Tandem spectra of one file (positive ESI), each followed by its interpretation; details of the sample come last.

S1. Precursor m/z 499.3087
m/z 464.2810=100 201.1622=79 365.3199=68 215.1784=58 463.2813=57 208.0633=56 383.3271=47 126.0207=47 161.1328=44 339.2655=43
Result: Best ion formula, uncertain: C27H47O6S+. Class: Steroids and steroid derivatives. (p = 0.76). Elutes at 327 s.

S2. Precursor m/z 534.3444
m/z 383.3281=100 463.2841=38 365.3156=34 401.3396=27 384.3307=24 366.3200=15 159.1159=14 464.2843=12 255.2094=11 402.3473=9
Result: Fragments: 464.2843 C26H42NO4S+, 463.2841 C27H43O4S+, 255.2094 C19H27+, 159.1159 C12H15+. Best ion formula, uncertain: C27H52NO7S+. Elutes at 327 s.

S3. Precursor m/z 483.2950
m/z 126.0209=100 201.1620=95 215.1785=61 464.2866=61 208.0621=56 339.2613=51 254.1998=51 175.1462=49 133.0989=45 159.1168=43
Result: Fragments with one fitting formula: 159.1168 C12H15+. Candidate ion formulas, none certain: C27H39N4O4+ 0.16. Elutes at 293 s.

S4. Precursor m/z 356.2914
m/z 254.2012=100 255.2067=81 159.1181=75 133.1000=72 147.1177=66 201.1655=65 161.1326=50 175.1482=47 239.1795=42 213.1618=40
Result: Ion C24H38NO+, likely [M+H-2H2O]+ of C24H41NO3; structure open. Class: Steroids and steroid derivatives. This scan alone may not settle the call. (p = 0.74). Elutes at 305 s.
Ranked candidates: CC(CCC(N)=O)C1CCC2C3C(O)CC4CC(O)CCC4(C)C3CCC12C as [M+H-2H2O]+: 13%; CC(CCC(N)=O)C1CCC2C3CC(O)C4CC(O)CCC4(C)C3CCC12C as [M+H-2H2O]+ (in silico): 9%; CC(CCC(N)=O)C1CCC2C3=CCC4CC(O)CCC4(C)C3CCC21C as [M+H-H2O]+: 8%; not listed: 70%

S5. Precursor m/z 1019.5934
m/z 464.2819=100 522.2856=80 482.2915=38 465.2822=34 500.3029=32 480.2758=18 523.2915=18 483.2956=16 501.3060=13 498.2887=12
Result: Best ion formula, uncertain: C54H89KN2NaO12+. Another ion of the same compound would help confirm this. (p = 0.70). Elutes at 285 s.

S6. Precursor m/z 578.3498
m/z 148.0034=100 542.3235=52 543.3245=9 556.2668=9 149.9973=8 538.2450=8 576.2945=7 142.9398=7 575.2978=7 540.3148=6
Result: Fragment formulas: 149.9973 C5H5NNaOS+, 142.9398 C2NaO4S+. Best ion formula, uncertain: C30H53NNaO6S+. (p = 0.52). Elutes at 332 s.

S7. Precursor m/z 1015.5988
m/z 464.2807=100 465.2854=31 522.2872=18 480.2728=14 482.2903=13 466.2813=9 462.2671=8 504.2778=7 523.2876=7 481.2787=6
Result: Best ion formula, uncertain: C54H88NaO16+. Another ion of the same compound would help confirm this. Elutes at 281 s.

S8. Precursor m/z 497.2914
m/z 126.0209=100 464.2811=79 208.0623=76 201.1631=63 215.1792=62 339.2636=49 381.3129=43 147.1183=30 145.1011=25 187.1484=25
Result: The ion is C27H45O6S+. Class: Steroids and steroid derivatives. This scan alone may not settle the call. (p = 0.90). Elutes at 297 s.

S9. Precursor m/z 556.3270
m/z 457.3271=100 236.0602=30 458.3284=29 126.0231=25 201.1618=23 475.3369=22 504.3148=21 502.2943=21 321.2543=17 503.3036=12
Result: Precursor loses 3 H2O to 502.2943. Ion C29H50NO7S+, likely [M+H]+ of C29H49NO7S; structure open. This scan alone may not settle the call. (p = 0.78). Elutes at 300 s.
Ranked candidates for C29H49NO7S [M+H]+: CC(C(=O)CCC(C)C1CCC2C3C(O)CC4CC(O)CCC4(C)C3CCC12C)C(=O)NCCS(=O)(=O)O (in silico): 20%; not listed: 80%

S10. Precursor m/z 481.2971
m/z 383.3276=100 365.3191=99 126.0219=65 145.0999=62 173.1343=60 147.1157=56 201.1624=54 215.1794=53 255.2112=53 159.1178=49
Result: Ion C27H45O5S+, likely [M+H-2H2O]+ of C27H48O7S; structure open. (p = 0.81). Elutes at 318 s.

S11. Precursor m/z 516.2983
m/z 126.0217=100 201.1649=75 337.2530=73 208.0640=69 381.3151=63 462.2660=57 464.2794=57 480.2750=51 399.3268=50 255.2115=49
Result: Precursor loses 2 H2O to 480.2750, 3 H2O to 462.2660. Assigned ions: 462.2660 C26H40NO4S+, 381.3151 C24H45OS+, 208.0640 C7H14NO4S+, 126.0217 C2H8NO3S+. Likely CC(CC(O)C(=O)NCCS(=O)(=O)O)C1CCC2C3C(O)CC4CC(O)CCC4(C)C3CCC12C or a close isomer (C26H45NO7S, [M+H]+). Class: Steroids and steroid derivatives. (p = 0.75). Elutes at 292 s.
Ranked candidates for C26H45NO7S [M+H]+: CC(CC(O)C(=O)NCCS(=O)(=O)O)C1CCC2C3C(O)CC4CC(O)CCC4(C)C3CCC12C: 40%; not listed: 60%

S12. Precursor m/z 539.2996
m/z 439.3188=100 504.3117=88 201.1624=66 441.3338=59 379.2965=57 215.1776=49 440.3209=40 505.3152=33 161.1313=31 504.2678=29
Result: Best ion formula, uncertain: C27H48NaO7S+. This scan alone may not settle the call. (p = 0.74). Elutes at 315 s.

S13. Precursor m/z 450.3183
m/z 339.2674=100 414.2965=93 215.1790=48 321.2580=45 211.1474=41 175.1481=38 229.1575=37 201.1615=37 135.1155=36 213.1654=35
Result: Precursor loses 2 H2O to 414.2965. Likely Glycoursodeoxycholic acid, CC(CCC(=O)NCC(=O)O)C1CCC2C3C(O)CC4CC(O)CCC4(C)C3CCC12C (C26H43NO5, [M+H]+). Class: Steroids and steroid derivatives. This scan alone may not settle the call. (p = 0.78). Elutes at 307 s.
Ranked candidates for C26H43NO5 [M+H]+: Glycoursodeoxycholic acid, CC(CCC(=O)NCC(=O)O)C1CCC2C3C(O)CC4CC(O)CCC4(C)C3CCC12C: 78%; glycodeoxycholic acid, CC(CCC(=O)NCC(=O)O)C1CCC2C3CCC4CC(O)CCC4(C)C3CC(O)C12C: 3%; not listed: 19%

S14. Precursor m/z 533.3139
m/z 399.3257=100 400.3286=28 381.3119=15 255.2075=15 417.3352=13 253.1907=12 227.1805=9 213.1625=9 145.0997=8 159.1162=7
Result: Tentatively CC(CCCC(CO)CO)C1CCC2C3C(O)CC4CC(OS(=O)(=O)O)CCC4(C)C3CC(O)C12C or a related isomer (C27H48O8S, [M+H]+). Class: Steroids and steroid derivatives. (p = 0.52). Elutes at 289 s.
Ranked candidates for C27H48O8S [M+H]+: 5b-Cyprinol sulfate, CC(CCCC(CO)COS(=O)(=O)O)C1CCC2C3C(O)CC4CC(O)CCC4(C)C3CC(O)C12C: 25%; CC(CCCC(CO)CO)C1CCC2C3C(O)CC4CC(OS(=O)(=O)O)CCC4(C)C3CC(O)C12C: 9%; CC(CO)C(CCC(C)C1CCC2C3C(O)CC4CC(O)CCC4(C)C3CC(O)C12C)OS(=O)(=O)O (in silico): 3%; not listed: 63%

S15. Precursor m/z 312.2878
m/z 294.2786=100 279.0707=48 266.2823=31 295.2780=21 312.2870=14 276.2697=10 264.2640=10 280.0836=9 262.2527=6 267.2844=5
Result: Precursor loses H2O to 294.2786, CH2O2 to 266.2823. The ion is C19H38NO2+. This scan alone may not settle the call. (p = 0.98). Elutes at 319 s.

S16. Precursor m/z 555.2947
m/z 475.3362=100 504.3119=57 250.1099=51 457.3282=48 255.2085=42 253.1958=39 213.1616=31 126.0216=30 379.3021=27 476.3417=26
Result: Ion C27H48NaO8S+, likely [M+Na]+ of C27H48O8S; structure open. Class: Steroids and steroid derivatives. (p = 0.82). Elutes at 293 s.

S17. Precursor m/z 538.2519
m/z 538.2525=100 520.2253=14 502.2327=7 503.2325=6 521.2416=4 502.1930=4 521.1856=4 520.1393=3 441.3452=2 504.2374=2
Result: Precursor loses 2 H2O to 502.2327. Elutes at 275 s.

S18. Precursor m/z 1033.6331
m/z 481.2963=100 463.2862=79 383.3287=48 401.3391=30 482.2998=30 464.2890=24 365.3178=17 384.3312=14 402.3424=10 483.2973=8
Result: Best ion formula, uncertain: C54H97O14S2+. Class: Steroids and steroid derivatives. (p = 0.83). Elutes at 322 s.

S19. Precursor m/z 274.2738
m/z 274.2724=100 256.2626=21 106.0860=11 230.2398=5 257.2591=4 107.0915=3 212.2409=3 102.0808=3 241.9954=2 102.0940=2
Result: Precursor loses H2O to 256.2626. Ion C16H36NO2+, likely [M+H]+ of C16H35NO2; structure open. This scan alone may not settle the call. (p = 0.83). Elutes at 287 s.
Ranked candidates: Palmitic acid, CCCCCCCCCCCCCCCC(=O)O as [M+NH4]+: 13%; Lauryldiethanolamine, CCCCCCCCCCCCN(CCO)CCO as [M+H]+: 4%; not listed: 83%

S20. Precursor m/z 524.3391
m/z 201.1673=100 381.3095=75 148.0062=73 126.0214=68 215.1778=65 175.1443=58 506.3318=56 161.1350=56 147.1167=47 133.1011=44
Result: Precursor loses H2O to 506.3318. Tentatively 3alpha,7alpha-dihydroxy-5beta-cholestan-26-oyl taurine, CC(CCCC(C)C1CCC2C3C(O)CC4CC(O)CCC4(C)C3CCC12C)C(=O)NCCS(=O)(=O)O or a related isomer (C29H51NO6S, [M+H-H2O]+). (p = 0.51). Elutes at 326 s.
Ranked candidates for C29H51NO6S [M+H-H2O]+: 3alpha,7alpha-dihydroxy-5beta-cholestan-26-oyl taurine, CC(CCCC(C)C1CCC2C3C(O)CC4CC(O)CCC4(C)C3CCC12C)C(=O)NCCS(=O)(=O)O: 41%; not listed: 59%

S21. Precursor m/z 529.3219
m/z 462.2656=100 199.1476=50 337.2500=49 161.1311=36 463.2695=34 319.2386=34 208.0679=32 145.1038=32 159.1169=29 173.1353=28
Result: Ion C28H49O7S+, likely [M+H-H2O]+ of C28H50O8S; structure open. This scan alone may not settle the call. (p = 0.72). Elutes at 311 s.
Ranked candidates for C28H50O8S [M+H-H2O]+: CC(CCC(C)C(C)(O)COS(=O)(=O)O)C1CCC2C3C(O)CC4CC(O)CCC4(C)C3CC(O)C12C (in silico): 7%; CC(CCC(C)(O)C(C)(C)OS(=O)(=O)O)C1CCC2C3C(O)CC4CC(O)CCC4(C)C3CC(O)C12C (in silico): 4%; not listed: 89%

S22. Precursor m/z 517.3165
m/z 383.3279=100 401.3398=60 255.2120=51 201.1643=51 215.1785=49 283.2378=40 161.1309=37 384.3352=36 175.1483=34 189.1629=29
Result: The ion is C27H49O7S+. This scan alone may not settle the call. Much of the strong signal is not assigned to this ion. Elutes at 313 s.

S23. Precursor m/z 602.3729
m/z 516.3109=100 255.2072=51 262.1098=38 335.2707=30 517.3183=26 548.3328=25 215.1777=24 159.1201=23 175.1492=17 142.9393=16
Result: Best ion formula, uncertain: C31H56NO8S+. Another ion of the same compound would help confirm this. (p = 0.50). Elutes at 312 s.

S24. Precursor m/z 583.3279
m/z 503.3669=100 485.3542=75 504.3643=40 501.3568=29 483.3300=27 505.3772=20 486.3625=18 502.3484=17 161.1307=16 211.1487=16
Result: Ion C29H52NaO8S+, likely [M+Na]+ of C29H52O8S; structure open. Another ion of the same compound would help confirm this. (p = 0.78). Elutes at 316 s.

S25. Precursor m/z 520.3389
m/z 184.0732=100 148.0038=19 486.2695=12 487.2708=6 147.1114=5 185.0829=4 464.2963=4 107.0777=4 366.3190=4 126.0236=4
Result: A weak lead: LPC 18:2, C26H50NO7P, [M+H]+. (p = 0.56). Elutes at 341 s.

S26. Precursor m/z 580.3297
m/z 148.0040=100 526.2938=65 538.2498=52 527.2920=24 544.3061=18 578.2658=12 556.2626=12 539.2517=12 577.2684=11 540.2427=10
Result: Precursor loses 2 H2O to 544.3061. Best ion formula, uncertain: C29H51NNaO7S+. Class: Steroids and steroid derivatives. (p = 0.56). Elutes at 293 s.

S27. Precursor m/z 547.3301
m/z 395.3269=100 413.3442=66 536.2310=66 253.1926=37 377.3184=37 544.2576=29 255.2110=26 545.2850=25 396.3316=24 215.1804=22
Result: Ion C28H51O8S+, likely [M+H]+ of C28H50O8S; structure open. Much of the strong signal is not assigned to this ion. Elutes at 311 s.

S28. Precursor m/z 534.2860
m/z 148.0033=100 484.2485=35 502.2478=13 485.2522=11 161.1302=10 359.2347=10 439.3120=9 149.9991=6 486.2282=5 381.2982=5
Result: Best ion formula, uncertain: C27H45NNaO6S+. This scan alone may not settle the call. (p = 0.82). Elutes at 312 s.

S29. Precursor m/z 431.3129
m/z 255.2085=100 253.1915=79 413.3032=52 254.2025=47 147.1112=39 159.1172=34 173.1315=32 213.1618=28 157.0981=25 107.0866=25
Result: Precursor loses H2O to 413.3032. Fragments: 413.3032 C27H41O3+, 255.2085 C19H27+. Ion C27H43O4+, likely [M+H-2H2O]+ of C27H46O6; structure open. Class: Steroids and steroid derivatives. (p = 0.76). Elutes at 274 s.

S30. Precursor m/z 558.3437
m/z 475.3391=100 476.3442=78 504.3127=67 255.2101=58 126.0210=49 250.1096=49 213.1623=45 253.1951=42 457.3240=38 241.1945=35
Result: Precursor loses 3 H2O to 504.3127. Best ion formula, uncertain: C29H52NO7S+. (p = 0.59). Elutes at 290 s.
Ranked candidates for C29H51NO7S [M+H]+: CC(CCCC(C)C1CCC2C3C(O)CC4CC(O)CCC4(C)C3CC(O)C12C)C(=O)NCCS(=O)(=O)O: 34%; CCC1C(O)C2C(CC(O)C3(C)C(C(C)CCC(=O)NC(C)CS(=O)(=O)O)CCC23)C2(C)CCC(O)CC12: 3%; not listed: 63%

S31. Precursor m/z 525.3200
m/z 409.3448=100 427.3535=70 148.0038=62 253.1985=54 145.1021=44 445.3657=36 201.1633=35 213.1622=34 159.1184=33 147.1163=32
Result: Precursor loses SO3 to 445.3657. The ion is C29H49O6S+. Class: Steroids and steroid derivatives. (p = 0.95). Elutes at 314 s.

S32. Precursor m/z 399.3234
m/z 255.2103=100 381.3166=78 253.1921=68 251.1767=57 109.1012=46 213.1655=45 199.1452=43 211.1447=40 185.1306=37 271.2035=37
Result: The ion is C27H43O2+. Class: Steroids and steroid derivatives. This scan alone may not settle the call. (p = 0.98). Elutes at 299 s.
Ranked candidates for C27H46O4 [M+H-2H2O]+: 3alpha,7alpha,12alpha-trihydroxy-5beta-cholestan-26-al, CC(C=O)CCCC(C)C1CCC2C3C(O)CC4CC(O)CCC4(C)C3CC(O)C12C: 15%; not listed: 85%

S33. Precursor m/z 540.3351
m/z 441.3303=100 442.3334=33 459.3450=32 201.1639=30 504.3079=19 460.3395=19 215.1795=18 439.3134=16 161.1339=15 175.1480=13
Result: Best ion formula, uncertain: C29H50NO6S+. This scan alone may not settle the call. (p = 0.87). Elutes at 317 s.
Ranked candidates for C29H51NO7S [M+H-H2O]+: CC(CCCC(C)C1CCC2C3C(O)CC4CC(O)CCC4(C)C3CC(O)C12C)C(=O)NCCS(=O)(=O)O: 24%; not listed: 76%

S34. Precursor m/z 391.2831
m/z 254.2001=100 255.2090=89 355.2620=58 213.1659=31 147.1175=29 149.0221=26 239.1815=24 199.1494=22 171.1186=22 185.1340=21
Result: Precursor loses 2 H2O to 355.2620. Main product ions: 355.2620 C24H35O2+, 255.2090 C19H27+. Likely avicholic acid, CC(CCC(=O)O)C1C(O)CC2C3C(O)CC4CC(O)CCC4(C)C3CCC21C or a close isomer (C24H40O5, [M+H-H2O]+). Class: Steroids and steroid derivatives. (p = 0.75). Elutes at 308 s.

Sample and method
Source given for the study: animalia
Instrument: maXis
Preparation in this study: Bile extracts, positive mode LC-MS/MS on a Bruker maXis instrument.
Material: bile
Method: positive mode LC-MS/MS, maXis
Study: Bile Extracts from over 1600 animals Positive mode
Tags: Bile Acids, Animals, Bile Salts
